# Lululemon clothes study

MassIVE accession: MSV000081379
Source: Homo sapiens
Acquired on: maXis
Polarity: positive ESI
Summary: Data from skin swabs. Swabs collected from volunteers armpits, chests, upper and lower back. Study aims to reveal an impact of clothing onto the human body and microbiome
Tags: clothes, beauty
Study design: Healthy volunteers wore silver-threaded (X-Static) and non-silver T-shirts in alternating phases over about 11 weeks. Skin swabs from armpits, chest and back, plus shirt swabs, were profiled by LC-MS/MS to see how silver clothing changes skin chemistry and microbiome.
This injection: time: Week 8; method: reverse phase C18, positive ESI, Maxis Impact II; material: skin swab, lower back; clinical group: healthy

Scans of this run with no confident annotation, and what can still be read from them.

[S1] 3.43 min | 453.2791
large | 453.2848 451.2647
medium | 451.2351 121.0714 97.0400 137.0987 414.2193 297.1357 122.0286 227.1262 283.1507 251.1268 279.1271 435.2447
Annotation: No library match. No formula scored well.

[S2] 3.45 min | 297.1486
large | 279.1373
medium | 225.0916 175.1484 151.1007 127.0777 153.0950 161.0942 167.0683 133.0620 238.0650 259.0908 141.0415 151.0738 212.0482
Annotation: Fragment formulas: 279.1373 C19H19O2+, 225.0916 C15H13O2+, 151.0738 C9H11O2+. Best ion formula, uncertain: C19H21O3+. Some main peaks are unassigned, so the spectrum may be mixed.

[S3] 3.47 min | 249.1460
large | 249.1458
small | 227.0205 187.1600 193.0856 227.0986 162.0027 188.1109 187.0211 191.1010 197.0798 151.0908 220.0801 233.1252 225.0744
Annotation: Ion formula C13H22NaO3+; adduct and structure open. This ion alone may not settle the call.

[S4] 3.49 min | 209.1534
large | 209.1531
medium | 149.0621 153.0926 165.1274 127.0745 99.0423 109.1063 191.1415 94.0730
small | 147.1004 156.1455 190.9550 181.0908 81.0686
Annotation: Fragments: 165.1274 C11H17O+, 153.0926 C9H13O2+. Best ion formula, uncertain: C13H21O2+.

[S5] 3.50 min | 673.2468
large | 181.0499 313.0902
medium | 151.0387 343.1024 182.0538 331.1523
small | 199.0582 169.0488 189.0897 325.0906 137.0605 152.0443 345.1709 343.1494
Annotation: Main product ions: 343.1024 C15H19O9+, 313.0902 C14H17O8+, 181.0499 C9H9O4+, 151.0387 C8H7O3+. C34H41O14+; most likely C34H40O14 as [M+H]+. No structure assigned.

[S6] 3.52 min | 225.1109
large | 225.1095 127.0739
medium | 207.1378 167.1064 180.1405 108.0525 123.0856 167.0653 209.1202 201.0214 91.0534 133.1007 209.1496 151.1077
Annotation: Best ion formula, uncertain: C12H17O4+. This ion alone may not settle the call.

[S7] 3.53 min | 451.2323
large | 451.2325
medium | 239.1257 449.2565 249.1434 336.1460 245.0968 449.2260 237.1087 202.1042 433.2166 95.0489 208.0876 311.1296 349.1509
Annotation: Best ion formula, uncertain: C24H35O8+. This ion alone may not settle the call.

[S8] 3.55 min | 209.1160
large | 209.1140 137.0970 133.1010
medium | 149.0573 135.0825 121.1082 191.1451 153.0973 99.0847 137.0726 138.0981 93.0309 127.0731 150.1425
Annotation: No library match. No formula scored well.
